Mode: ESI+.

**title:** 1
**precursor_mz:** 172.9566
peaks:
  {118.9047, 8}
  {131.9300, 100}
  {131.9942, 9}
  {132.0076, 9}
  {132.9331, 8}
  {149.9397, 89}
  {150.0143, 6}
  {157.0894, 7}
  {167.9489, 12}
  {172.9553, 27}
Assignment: Likely inorganic or metal-containing ion. (p = 0.80). Retention 285 s.

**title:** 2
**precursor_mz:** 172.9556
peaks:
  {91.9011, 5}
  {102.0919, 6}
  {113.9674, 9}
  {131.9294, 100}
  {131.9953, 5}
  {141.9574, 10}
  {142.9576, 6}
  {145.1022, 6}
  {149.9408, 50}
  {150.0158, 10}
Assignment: Likely inorganic or metal-containing ion. (p = 0.80). Retention 287 s.

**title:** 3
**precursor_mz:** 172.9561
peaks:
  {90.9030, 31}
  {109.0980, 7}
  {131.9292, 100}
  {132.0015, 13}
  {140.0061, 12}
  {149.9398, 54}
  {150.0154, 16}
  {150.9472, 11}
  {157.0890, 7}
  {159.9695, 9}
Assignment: Likely inorganic or metal-containing ion. (p = 0.80). Retention 289 s.

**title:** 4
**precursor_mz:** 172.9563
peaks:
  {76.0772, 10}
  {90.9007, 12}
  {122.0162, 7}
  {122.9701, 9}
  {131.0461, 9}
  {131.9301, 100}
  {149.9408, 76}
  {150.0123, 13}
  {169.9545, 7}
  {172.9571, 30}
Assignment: Likely inorganic or metal-containing ion. (p = 0.80). Retention 290 s.

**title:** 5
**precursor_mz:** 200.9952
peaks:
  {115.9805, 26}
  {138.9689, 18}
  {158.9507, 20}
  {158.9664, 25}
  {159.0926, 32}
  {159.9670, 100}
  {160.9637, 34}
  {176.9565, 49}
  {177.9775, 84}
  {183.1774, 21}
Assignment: No formula scored well. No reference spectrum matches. Retention 290 s.

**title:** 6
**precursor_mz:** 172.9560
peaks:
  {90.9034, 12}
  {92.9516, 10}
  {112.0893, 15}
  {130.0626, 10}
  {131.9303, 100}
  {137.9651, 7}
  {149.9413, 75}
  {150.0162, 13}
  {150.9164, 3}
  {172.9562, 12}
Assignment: Likely inorganic or metal-containing ion. (p = 0.80). Retention 291 s.

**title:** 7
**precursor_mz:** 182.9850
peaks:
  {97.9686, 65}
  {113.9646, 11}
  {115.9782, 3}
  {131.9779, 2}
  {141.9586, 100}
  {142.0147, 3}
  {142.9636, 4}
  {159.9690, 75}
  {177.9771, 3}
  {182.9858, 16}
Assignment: Likely inorganic or metal-containing ion. (p = 0.80). Retention 292 s.

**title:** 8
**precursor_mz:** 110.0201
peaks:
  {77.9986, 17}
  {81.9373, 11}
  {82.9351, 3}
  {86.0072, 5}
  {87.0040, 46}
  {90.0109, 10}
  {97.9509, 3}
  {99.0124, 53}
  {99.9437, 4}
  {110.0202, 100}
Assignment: Probably not a sample metabolite as such: magnesium adduct ion, MgC2H7O2Na+. A better scan would help confirm this. (p = 0.80). Retention 292 s.

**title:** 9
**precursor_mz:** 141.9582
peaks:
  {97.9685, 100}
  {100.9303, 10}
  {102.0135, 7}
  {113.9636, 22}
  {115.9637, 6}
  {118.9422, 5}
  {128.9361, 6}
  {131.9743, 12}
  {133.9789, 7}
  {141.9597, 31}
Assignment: Likely inorganic or metal-containing ion. (p = 0.80). Retention 293 s.

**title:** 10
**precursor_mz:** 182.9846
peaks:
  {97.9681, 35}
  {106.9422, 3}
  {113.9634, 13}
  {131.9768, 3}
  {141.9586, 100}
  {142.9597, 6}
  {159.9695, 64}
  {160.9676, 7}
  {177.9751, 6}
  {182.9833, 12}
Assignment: Likely inorganic or metal-containing ion. (p = 0.80). Retention 294 s.

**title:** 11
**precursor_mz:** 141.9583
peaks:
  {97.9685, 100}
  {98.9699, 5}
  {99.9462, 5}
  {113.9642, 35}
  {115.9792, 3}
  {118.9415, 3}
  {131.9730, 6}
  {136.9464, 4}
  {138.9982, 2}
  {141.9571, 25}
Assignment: Likely inorganic or metal-containing ion. (p = 0.80). Retention 294 s.

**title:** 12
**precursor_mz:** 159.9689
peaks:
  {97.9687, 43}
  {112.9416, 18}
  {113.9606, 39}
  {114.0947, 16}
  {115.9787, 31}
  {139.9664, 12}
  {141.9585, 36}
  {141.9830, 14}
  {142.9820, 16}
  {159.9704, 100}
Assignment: Likely inorganic or metal-containing ion. A better scan would help confirm this. (p = 0.73). Retention 295 s.

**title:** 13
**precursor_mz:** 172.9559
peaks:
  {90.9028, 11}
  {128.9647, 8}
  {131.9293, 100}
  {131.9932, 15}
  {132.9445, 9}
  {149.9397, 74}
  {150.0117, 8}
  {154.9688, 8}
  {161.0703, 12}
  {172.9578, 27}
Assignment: Likely inorganic or metal-containing ion. (p = 0.80). Retention 295 s.

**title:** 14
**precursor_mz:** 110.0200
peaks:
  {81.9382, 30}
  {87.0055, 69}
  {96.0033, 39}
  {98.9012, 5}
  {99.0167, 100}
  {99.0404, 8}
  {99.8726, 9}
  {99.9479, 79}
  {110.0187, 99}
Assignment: Probably not a sample metabolite as such: magnesium adduct ion, MgC2H7O2Na+. A better scan would help confirm this. (p = 0.77). Retention 296 s.

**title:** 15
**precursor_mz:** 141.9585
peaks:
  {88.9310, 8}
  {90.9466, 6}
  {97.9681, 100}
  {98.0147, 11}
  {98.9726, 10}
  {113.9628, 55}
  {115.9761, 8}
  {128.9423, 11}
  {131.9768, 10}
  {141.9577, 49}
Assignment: Likely inorganic or metal-containing ion. (p = 0.80). Retention 297 s.

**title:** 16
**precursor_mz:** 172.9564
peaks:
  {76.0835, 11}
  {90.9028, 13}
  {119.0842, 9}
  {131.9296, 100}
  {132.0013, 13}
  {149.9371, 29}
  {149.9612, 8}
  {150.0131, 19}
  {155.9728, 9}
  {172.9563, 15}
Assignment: Likely inorganic or metal-containing ion. (p = 0.80). Retention 298 s.

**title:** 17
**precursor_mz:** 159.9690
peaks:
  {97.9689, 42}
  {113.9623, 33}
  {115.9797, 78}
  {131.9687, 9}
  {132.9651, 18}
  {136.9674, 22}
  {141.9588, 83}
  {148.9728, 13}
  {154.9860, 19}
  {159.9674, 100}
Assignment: Likely inorganic or metal-containing ion. (p = 0.80). Retention 299 s.

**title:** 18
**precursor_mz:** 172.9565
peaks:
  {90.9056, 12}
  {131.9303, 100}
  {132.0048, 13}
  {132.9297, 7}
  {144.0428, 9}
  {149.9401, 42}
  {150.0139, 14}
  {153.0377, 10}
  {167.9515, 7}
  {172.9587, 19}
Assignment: Likely inorganic or metal-containing ion. (p = 0.80). Retention 300 s.

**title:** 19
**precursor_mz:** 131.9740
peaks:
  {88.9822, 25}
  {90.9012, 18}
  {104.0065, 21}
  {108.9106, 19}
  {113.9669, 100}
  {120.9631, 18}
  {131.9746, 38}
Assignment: Likely inorganic or metal-containing ion. A better scan would help confirm this. (p = 0.72). Retention 300 s.

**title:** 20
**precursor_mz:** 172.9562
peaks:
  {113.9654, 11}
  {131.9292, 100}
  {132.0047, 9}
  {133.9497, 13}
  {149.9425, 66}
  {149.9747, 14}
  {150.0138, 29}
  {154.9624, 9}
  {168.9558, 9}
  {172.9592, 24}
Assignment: Likely inorganic or metal-containing ion. (p = 0.80). Retention 301 s.

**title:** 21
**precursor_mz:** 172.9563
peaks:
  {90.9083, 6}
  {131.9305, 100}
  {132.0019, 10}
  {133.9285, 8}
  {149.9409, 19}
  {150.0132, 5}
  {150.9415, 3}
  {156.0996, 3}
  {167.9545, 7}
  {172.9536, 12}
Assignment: Likely inorganic or metal-containing ion. (p = 0.80). Retention 303 s.

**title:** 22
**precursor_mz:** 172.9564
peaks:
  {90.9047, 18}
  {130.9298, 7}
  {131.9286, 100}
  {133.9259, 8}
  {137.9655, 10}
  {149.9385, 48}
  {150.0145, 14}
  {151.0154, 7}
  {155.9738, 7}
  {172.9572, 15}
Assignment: Likely inorganic or metal-containing ion. (p = 0.80). Retention 304 s.

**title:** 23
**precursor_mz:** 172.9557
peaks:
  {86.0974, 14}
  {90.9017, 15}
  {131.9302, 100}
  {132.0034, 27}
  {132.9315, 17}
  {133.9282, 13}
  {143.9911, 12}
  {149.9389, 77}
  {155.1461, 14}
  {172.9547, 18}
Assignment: Likely inorganic or metal-containing ion. (p = 0.80). Retention 305 s.

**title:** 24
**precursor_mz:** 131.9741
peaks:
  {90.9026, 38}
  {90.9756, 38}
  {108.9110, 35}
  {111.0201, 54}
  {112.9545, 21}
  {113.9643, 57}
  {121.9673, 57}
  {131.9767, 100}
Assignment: Likely inorganic or metal-containing ion. A better scan would help confirm this. (p = 0.56). Retention 306 s.

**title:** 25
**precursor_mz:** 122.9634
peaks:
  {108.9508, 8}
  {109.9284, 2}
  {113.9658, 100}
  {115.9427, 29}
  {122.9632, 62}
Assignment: Likely inorganic or metal-containing ion. A better scan would help confirm this. (p = 0.65). Retention 306 s.

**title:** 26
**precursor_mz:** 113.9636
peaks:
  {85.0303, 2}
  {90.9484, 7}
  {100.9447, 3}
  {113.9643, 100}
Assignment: Likely inorganic or metal-containing ion. A better scan would help confirm this. (p = 0.69). Retention 307 s.

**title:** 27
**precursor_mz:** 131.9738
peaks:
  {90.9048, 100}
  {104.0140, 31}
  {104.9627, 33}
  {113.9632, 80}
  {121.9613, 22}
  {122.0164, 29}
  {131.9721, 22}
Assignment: Likely inorganic or metal-containing ion. A better scan would help confirm this. (p = 0.58). Retention 307 s.

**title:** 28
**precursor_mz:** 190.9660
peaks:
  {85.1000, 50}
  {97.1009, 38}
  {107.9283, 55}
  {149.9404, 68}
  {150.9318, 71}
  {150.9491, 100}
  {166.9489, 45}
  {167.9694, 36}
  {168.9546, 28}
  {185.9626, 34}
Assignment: Likely inorganic or metal-containing ion. A better scan would help confirm this. (p = 0.77). Retention 308 s.

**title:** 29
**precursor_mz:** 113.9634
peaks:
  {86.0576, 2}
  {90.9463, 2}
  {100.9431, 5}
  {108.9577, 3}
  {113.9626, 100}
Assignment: Likely inorganic or metal-containing ion. A better scan would help confirm this. (p = 0.62). Retention 308 s.

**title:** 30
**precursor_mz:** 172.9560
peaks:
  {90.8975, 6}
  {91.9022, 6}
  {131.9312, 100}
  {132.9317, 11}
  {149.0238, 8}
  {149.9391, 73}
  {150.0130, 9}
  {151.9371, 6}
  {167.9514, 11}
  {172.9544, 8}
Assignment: Likely inorganic or metal-containing ion. (p = 0.80). Retention 308 s.

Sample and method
Organism: Homo sapiens
MS platform: maXis
This injection: dentition stage: Primary; method: C18 reverse phase, ESI positive, maXis; clinical group: severe dental caries; material: saliva; extract: methanol-water (4:1)
Dataset: Children Saliva
